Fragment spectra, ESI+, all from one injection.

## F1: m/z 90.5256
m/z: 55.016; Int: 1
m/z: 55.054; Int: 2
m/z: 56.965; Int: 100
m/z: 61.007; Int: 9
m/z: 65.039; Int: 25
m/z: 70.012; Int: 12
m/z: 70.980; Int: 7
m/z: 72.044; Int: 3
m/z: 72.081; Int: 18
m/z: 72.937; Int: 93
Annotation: Not annotated. It comes off at 0.3 min.

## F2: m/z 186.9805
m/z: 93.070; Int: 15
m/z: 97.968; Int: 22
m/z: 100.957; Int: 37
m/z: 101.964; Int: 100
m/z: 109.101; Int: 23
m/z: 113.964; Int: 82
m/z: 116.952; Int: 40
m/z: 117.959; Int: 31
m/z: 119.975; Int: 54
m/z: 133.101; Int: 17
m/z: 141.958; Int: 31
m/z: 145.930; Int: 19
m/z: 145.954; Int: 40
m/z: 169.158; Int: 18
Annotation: Likely inorganic or metal-containing ion. It comes off at 0.3 min.

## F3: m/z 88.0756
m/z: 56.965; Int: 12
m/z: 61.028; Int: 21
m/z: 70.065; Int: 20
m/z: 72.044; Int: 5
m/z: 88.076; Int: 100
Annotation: Ion C4H10NO+, likely [M+H]+ of C4H9NO; structure open. It comes off at 0.2 min.

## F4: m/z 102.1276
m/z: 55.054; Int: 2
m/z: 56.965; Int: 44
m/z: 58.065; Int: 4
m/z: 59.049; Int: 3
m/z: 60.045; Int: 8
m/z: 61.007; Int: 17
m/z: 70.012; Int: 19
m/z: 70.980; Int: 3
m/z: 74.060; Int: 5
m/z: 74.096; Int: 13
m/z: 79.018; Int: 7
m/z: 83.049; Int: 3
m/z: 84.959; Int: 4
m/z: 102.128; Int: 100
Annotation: Composition C6H16N+; not identified further. It comes off at 0.3 min.

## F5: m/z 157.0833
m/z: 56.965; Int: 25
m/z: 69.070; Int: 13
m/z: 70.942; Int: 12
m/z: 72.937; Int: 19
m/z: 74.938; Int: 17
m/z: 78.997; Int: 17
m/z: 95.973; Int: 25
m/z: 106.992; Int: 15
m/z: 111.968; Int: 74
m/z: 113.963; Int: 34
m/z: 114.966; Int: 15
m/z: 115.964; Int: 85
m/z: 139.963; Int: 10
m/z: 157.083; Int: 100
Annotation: Composition C6H14NaO3+; not identified further. Another ion of the same compound would help confirm this. Some main peaks are unassigned, so the spectrum may be mixed. It comes off at 0.2 min.

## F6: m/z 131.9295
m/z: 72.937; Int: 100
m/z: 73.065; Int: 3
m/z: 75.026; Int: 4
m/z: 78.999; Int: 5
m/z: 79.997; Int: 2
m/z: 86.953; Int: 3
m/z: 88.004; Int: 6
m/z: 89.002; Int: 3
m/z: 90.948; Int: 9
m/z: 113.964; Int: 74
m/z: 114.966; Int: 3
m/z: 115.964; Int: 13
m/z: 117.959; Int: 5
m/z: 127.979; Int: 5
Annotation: Likely inorganic or metal-containing ion. It comes off at 0.3 min.

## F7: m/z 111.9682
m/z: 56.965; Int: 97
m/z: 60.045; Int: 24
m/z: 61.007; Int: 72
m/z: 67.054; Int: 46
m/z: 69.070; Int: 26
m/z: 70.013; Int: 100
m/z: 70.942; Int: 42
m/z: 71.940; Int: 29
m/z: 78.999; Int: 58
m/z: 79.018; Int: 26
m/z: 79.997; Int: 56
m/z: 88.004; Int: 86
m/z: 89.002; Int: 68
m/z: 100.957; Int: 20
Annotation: Not annotated. It comes off at 0.2 min.

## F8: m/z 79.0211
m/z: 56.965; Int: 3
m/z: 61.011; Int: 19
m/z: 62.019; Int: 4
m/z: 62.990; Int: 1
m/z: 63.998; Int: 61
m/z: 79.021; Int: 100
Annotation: Dimethyl sulfoxide, C[S+](C)[O-]; C2H6OS, [M+H]+. No standard was run. It comes off at 0.2 min.
Possible structures for C2H6OS [M+H]+ (probability): Dimethyl sulfoxide, C[S+](C)[O-] 0.90; other 0.10
Annotated peaks: m/z 61.011 C2H5S+; m/z 79.021 C2H7OS+ (precursor)

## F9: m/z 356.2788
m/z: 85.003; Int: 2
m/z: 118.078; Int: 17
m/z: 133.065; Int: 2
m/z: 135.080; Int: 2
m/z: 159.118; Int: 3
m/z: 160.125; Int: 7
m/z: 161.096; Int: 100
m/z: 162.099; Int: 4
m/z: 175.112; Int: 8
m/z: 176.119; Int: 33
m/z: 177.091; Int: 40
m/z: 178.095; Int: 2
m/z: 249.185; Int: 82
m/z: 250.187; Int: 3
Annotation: [M+NH4]+ of C20H34O4; best candidate, uncertain: 1,4-bis(2-tert-butylperoxypropan-2-yl)benzene, CC(C)(C)OOC(C)(C)c1ccc(C(C)(C)OOC(C)(C)C)cc1. It comes off at 0.3 min.
Possible structures for C20H34O4 [M+NH4]+ (probability): 1,4-bis(2-tert-butylperoxypropan-2-yl)benzene, CC(C)(C)OOC(C)(C)c1ccc(C(C)(C)OOC(C)(C)C)cc1 0.57; other 0.43
Annotated peaks: m/z 118.078 C9H10+•; m/z 161.096 C11H13O+; m/z 175.112 C12H15O+; m/z 176.119 C12H16O+•; m/z 177.091 C11H13O2+

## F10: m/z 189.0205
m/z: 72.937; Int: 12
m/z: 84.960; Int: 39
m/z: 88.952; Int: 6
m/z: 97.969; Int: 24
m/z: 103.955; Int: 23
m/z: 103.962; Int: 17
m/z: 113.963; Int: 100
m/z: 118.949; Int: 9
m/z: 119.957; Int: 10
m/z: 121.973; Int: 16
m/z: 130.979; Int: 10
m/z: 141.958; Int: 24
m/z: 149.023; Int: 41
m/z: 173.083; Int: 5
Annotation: Likely inorganic or metal-containing ion. It comes off at 0.3 min.

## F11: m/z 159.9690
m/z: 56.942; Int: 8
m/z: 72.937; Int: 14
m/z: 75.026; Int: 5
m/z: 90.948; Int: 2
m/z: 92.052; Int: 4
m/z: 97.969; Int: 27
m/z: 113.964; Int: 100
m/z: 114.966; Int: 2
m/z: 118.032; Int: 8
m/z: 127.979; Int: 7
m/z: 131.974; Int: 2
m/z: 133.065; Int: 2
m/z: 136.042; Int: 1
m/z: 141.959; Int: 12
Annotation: Likely inorganic or metal-containing ion. It comes off at 0.2 min.

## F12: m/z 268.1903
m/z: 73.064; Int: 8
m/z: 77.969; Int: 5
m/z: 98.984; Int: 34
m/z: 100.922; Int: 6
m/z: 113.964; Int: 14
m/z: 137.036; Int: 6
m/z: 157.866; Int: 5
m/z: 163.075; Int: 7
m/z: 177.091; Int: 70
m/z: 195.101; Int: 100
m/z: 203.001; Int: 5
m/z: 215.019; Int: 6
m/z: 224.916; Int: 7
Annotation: Composition C15H26NO3+; not identified further. Some main peaks are unassigned, so the spectrum may be mixed. It comes off at 0.3 min.

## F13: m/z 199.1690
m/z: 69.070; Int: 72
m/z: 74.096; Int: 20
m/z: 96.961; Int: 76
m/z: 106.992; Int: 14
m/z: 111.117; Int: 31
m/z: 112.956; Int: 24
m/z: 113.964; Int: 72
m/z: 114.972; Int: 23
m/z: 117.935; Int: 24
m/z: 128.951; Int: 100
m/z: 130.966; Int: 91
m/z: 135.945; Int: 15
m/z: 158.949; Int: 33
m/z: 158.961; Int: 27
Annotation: Ion C12H23O2+, likely [M+H]+ of C12H22O2; structure open. Some main peaks are unassigned, so the spectrum may be mixed. It comes off at 0.2 min.

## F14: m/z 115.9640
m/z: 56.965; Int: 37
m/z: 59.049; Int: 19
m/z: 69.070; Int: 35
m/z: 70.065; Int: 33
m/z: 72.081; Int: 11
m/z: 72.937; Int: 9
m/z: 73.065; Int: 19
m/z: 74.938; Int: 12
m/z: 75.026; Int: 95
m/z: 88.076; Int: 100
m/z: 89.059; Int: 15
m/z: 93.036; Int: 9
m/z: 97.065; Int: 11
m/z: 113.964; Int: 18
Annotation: No annotation. It comes off at 0.2 min.

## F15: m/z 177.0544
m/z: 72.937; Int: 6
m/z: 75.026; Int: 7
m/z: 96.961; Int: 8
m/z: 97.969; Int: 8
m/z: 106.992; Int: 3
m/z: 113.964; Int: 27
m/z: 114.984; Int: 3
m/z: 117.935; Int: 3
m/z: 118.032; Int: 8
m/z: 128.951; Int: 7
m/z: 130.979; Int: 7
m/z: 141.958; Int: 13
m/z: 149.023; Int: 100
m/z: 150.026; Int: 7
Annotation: [M+H-H2O]+ of C10H10O4; best candidate, uncertain: Monoethyl phthalate, CCOC(=O)c1ccccc1C(=O)O. It comes off at 0.2 min.
Possible structures for C10H10O4 [M+H-H2O]+ (probability): Monoethyl phthalate, CCOC(=O)c1ccccc1C(=O)O 0.50; other 0.50
Annotated peaks: m/z 149.023 C8H5O3+

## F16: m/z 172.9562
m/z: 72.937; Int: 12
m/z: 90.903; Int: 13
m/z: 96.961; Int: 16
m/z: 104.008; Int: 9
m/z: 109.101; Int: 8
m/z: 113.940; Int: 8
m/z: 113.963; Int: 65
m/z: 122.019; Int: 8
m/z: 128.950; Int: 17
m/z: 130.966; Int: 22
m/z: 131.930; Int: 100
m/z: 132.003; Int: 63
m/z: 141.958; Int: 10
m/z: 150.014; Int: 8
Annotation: Likely inorganic or metal-containing ion. It comes off at 0.2 min.

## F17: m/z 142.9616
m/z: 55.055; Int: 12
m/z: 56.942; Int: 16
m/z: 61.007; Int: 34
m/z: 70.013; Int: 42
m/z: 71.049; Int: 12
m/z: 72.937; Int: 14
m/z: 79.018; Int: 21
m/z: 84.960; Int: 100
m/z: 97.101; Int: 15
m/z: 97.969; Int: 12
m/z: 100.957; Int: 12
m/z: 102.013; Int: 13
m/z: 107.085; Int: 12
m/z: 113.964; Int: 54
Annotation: Not annotated. It comes off at 0.2 min.

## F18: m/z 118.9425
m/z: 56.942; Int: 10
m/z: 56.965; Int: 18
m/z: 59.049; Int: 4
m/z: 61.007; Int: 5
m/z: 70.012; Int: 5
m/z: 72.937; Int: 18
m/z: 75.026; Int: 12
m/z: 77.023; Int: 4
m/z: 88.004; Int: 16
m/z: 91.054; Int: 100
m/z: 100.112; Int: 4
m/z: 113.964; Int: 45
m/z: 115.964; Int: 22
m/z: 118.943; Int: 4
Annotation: Likely iron adduct ion: FeC2H2NNa+. It comes off at 0.3 min.

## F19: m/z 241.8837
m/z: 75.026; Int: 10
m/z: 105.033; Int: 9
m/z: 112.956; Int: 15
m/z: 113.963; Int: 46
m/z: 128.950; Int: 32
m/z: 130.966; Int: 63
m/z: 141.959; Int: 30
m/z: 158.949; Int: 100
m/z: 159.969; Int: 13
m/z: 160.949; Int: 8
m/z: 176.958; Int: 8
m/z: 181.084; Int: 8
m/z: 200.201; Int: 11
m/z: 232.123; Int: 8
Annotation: Likely inorganic or metal-containing ion. It comes off at 0.3 min.

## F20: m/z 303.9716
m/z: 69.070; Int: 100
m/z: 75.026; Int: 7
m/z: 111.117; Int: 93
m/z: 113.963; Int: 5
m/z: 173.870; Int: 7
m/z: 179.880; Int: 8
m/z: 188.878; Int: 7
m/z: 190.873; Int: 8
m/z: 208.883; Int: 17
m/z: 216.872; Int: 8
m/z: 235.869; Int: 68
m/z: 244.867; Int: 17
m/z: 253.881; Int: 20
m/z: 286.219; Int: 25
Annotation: Likely inorganic or metal-containing ion. It comes off at 0.3 min.

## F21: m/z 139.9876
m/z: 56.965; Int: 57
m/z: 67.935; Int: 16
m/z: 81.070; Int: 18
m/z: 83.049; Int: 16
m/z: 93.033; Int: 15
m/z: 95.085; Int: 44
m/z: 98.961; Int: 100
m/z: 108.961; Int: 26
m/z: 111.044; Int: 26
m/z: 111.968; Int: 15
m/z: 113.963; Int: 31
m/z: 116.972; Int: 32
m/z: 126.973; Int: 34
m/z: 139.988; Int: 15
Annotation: Likely inorganic or metal-containing ion. A better scan would help confirm this. It comes off at 0.2 min.

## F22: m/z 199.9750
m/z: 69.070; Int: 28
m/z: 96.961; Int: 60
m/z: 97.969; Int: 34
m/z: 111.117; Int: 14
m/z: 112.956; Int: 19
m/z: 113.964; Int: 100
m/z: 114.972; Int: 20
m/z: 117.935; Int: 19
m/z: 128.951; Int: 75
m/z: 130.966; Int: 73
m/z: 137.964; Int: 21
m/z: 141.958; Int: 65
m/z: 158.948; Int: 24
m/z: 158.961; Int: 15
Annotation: Likely inorganic or metal-containing ion. It comes off at 0.3 min.

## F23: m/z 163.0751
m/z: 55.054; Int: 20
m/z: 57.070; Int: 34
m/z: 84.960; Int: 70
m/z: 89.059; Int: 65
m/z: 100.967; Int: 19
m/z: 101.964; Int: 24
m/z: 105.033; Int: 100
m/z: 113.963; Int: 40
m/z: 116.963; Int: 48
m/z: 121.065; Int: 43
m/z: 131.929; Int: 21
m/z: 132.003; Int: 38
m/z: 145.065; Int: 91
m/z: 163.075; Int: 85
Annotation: Ion C10H11O2+, likely [M+H]+ of C10H10O2; structure open. It comes off at 0.2 min.

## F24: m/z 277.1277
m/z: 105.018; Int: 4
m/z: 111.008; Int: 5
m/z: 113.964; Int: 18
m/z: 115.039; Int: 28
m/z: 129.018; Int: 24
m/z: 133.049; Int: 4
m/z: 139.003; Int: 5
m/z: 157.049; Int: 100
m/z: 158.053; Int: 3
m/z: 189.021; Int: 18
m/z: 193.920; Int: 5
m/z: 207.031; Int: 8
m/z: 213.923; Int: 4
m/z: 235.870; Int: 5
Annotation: Tentatively Triethyl citrate, CCOC(=O)CC(O)(CC(=O)OCC)C(=O)OCC or a related isomer (C12H20O7, [M+H]+). It comes off at 0.2 min.
Possible structures for C12H20O7 [M+H]+ (probability): Triethyl citrate, CCOC(=O)CC(O)(CC(=O)OCC)C(=O)OCC 0.36; triethyl 1-hydroxypropane-1,2,3-tricarboxylate, CCOC(=O)CC(C(=O)OCC)C(O)C(=O)OCC 0.03; 2,5-diethoxy-3-ethoxycarbonyl-5-oxopentanoic acid, CCOC(=O)CC(C(=O)OCC)C(OCC)C(=O)O 0.03; other 0.58
Annotated peaks: m/z 111.008 C5H3O3+; m/z 115.039 C5H7O3+; m/z 129.018 C5H5O4+; m/z 157.049 C7H9O4+

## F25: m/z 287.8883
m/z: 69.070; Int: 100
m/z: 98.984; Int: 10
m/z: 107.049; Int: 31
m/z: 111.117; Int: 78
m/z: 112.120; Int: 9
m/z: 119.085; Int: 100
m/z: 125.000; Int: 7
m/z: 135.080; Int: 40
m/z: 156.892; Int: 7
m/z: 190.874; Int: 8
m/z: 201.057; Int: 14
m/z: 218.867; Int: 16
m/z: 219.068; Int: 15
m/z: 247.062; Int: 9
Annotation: Small ions: 69.070 C5H9+. It comes off at 0.2 min.

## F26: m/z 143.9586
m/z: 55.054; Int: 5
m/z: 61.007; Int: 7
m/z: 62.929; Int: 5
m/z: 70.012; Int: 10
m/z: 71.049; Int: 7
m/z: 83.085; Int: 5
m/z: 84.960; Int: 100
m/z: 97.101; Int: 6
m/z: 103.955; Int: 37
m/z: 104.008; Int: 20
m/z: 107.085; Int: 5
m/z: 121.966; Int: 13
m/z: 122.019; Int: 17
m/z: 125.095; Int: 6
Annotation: Not annotated. It comes off at 0.2 min.

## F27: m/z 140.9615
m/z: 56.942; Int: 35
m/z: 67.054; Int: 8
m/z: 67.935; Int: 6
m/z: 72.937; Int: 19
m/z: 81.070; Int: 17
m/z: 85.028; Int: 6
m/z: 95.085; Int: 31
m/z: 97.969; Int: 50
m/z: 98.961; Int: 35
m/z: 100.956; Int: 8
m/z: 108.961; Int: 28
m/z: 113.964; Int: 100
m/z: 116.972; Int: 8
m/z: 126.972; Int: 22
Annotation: Likely inorganic or metal-containing ion. It comes off at 0.2 min.

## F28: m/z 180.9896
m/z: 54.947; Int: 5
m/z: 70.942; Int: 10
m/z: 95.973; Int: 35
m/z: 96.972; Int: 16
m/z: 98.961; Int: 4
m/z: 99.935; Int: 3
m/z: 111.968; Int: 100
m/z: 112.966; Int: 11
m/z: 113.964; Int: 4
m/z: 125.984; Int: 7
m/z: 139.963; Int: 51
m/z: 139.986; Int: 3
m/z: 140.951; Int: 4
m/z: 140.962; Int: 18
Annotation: Likely inorganic or metal-containing ion. It comes off at 0.3 min.

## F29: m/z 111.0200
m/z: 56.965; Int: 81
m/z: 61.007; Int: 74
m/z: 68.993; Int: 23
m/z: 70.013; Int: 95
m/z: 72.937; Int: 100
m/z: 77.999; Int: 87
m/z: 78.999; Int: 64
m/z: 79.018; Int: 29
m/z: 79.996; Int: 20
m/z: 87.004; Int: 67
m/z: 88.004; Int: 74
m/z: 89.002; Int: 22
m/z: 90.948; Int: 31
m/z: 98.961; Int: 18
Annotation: Unassigned. It comes off at 0.2 min.

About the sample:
Listed for the study as a whole: Aspergillaceae sp., Meruliaceae sp.
MS platform: Q Exactive Plus
Study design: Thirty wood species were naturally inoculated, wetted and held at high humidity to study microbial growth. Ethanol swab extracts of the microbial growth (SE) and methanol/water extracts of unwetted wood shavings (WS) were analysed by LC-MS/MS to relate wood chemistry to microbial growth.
Material: unwetted wood shavings
Extract: 50/50 methanol/water
Project: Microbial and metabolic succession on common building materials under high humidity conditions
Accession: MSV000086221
